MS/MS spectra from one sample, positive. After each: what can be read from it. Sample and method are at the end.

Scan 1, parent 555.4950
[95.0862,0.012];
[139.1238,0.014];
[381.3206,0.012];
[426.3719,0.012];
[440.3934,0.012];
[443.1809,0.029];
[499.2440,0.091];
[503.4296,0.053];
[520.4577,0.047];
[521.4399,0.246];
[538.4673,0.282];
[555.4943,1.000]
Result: Tentative composition C36H63N2O2+. A better scan would help confirm this. It comes off at 1483 s.

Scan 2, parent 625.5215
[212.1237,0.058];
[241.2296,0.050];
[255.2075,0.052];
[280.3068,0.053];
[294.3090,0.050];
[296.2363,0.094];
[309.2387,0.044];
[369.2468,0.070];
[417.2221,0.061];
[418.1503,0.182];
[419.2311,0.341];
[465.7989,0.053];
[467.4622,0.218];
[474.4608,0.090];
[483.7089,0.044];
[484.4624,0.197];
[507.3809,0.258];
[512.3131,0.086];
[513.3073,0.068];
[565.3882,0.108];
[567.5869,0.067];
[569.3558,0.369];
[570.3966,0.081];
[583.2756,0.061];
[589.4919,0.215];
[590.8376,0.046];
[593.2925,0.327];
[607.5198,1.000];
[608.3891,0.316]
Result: Tentative composition C36H69N2O6+. This ion alone may not settle the call. It comes off at 1488 s.

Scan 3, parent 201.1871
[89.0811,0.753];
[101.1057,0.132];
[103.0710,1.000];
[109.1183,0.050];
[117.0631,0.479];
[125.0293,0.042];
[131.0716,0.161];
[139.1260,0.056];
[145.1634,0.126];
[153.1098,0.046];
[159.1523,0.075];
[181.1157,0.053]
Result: Tentative composition C12H25O2+. A better scan would help confirm this. Some main peaks are unassigned, so the spectrum may be mixed. It comes off at 1498 s.

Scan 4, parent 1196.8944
[99.0811,0.132] = C6H11O+;
[115.0767,0.292] = C6H11O2+;
[117.0921,1.000] = C6H13O2+;
[157.1240,0.091] = C9H17O2+;
[173.9301,0.064];
[175.1344,0.304] = C9H19O3+;
[179.0135,0.060];
[209.7965,0.071];
[329.3358,0.051];
[364.2909,0.055] = C22H38NO3+;
[403.0229,0.060];
[436.3510,0.063] = C26H46NO4+;
[505.8311,0.065];
[579.8997,0.062];
[646.3496,0.055];
[760.3343,0.061];
[853.1263,0.055];
[1071.5054,0.059];
[1159.9391,0.065]
Result: Ion C60H126NO21+, likely [M+NH4]+ of C60H122O21; structure open. It comes off at 1505 s.
Structure candidates for C60H122O21 [M+NH4]+, most likely first: CC(O)COC(C)COC(C)COC(C)COC(C)COC(C)COC(C)COC(C)COC(C)COC(C)COC(C)COC(C)COC(C)COC(C)COC(C)COC(C)COC(C)COC(C)COC(C)COC(C)CO: 0.48 | not listed: 0.52

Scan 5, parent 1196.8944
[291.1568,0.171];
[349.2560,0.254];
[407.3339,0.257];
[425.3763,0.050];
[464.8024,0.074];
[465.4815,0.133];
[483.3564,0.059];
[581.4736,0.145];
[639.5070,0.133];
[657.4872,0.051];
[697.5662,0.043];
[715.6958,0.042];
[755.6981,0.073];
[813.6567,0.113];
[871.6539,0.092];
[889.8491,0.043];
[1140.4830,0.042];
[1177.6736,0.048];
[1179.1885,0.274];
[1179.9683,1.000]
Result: Tentative composition C60H126NO21+. A better scan would help confirm this. Some main peaks are unassigned, so the spectrum may be mixed. It comes off at 1507 s.

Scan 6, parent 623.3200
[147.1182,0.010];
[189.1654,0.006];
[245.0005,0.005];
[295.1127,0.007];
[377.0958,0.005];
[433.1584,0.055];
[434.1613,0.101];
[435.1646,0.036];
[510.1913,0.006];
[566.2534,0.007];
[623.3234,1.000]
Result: Tentative composition C33H51O7P2+. What was isolated is the M+2 isotope of that ion. It comes off at 1512 s.

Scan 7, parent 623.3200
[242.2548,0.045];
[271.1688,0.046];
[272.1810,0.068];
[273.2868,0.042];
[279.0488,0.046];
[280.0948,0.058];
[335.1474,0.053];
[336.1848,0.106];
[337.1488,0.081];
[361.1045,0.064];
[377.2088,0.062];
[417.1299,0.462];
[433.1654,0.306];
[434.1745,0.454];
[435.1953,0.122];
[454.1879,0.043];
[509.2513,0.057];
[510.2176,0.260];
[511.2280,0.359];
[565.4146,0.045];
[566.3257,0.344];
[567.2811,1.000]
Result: Tentative composition C33H51O7P2+. What was isolated is the M+2 isotope of that ion. It comes off at 1514 s.

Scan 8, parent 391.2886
[95.0866,0.087] = C7H11+;
[107.0864,0.044] = C8H11+;
[109.1020,0.121] = C8H13+;
[111.1183,0.043] = C8H15+;
[117.0116,0.057];
[123.1180,0.051] = C9H15+;
[137.1338,0.058] = C10H17+;
[148.9916,0.142];
[149.0247,1.000] = C8H5O3+;
[156.0175,0.041];
[167.0026,0.321];
[167.0353,0.075] = C8H7O4+;
[181.0277,0.398];
[211.2080,0.054] = C14H27O+;
[279.1295,0.040];
[331.1730,0.130];
[349.1794,0.076];
[373.3106,0.109]
Result: [M+H]+ of C24H38O4; a weak lead is Dioctyl Phthalate, CCCCCCCCOC(=O)c1ccccc1C(=O)OCCCCCCCC or something close to it. Likely class: Benzene and substituted derivatives. It comes off at 1524 s.

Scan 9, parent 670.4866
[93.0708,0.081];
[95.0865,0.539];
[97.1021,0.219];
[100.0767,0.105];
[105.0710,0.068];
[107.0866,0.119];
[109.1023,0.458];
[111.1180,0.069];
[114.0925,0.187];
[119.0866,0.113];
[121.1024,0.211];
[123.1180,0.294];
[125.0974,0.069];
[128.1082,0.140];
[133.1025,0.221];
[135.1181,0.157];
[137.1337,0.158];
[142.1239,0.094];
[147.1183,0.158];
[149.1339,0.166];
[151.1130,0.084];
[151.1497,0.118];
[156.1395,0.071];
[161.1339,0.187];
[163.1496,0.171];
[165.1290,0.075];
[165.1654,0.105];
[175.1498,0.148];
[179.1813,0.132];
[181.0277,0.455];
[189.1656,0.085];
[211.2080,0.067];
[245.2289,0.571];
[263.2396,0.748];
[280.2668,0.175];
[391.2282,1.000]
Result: Small ions: 111.1180 C8H15+, 97.1021 C7H13+. Formula candidates: C37H69NO7P+ (100% of fragment height). It comes off at 1550 s.

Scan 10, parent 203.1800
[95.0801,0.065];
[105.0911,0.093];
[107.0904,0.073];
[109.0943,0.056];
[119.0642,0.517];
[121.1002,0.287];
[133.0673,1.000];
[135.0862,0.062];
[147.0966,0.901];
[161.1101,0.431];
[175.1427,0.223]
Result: Ion formula C15H23+; adduct and structure open. A better scan would help confirm this. Some main peaks are unassigned, so the spectrum may be mixed. It comes off at 1568 s.

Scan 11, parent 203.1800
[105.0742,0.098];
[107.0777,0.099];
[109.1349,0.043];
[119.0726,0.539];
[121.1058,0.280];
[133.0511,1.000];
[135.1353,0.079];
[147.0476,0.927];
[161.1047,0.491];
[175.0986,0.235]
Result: Ion formula C15H23+; adduct and structure open. A better scan would help confirm this. Some main peaks are unassigned, so the spectrum may be mixed. It comes off at 1569 s.

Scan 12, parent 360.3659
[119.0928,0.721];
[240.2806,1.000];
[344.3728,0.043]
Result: Ion formula C25H46N+; adduct and structure open. A better scan would help confirm this. It comes off at 1589 s.

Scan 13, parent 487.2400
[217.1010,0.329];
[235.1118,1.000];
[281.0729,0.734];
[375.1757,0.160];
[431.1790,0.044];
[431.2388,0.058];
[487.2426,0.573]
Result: Formula candidates: C33H31N2O2+ (100% of fragment height). It comes off at 1591 s.

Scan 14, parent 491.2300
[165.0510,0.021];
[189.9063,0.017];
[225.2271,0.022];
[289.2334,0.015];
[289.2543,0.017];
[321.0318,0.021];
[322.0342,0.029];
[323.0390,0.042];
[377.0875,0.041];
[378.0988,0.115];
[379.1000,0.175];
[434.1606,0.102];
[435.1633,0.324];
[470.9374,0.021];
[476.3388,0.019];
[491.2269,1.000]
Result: Formula candidates: C24H36NaO9+ (71% of fragment height). It comes off at 1592 s.

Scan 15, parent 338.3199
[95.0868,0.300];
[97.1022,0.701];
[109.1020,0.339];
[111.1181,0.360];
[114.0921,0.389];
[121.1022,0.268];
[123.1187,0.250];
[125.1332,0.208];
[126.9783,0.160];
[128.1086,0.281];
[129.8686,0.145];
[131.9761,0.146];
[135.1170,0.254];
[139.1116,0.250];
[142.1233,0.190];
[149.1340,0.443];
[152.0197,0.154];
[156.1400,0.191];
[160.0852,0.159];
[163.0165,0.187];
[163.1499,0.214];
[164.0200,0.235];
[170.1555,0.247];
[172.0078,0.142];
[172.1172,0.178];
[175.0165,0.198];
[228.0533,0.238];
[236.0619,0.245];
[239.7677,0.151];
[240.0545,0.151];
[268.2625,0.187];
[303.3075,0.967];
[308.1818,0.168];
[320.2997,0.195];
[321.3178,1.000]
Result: Small ions: 125.1332 C9H17+, 123.1187 C9H15+, 111.1181 C8H15+, 97.1022 C7H13+. It comes off at 1604 s.

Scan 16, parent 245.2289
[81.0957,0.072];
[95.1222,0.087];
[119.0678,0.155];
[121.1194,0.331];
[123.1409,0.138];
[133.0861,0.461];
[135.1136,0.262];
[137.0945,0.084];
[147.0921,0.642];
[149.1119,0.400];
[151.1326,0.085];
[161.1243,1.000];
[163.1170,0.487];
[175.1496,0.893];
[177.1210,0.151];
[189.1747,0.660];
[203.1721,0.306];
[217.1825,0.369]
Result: Tentative composition C18H29+. A better scan would help confirm this. Some main peaks are unassigned, so the spectrum may be mixed. It comes off at 1611 s.

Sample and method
Organism or sample type: Mus musculus
Mass spectrometer: LTQ Orbitrap Velos
Preparation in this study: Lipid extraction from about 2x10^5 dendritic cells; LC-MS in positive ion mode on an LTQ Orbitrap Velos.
Run details: treatment: untreated; material: dendritic cells; time: 0 h; method: lipidomics, positive mode, LTQ Orbitrap Velos
Dataset: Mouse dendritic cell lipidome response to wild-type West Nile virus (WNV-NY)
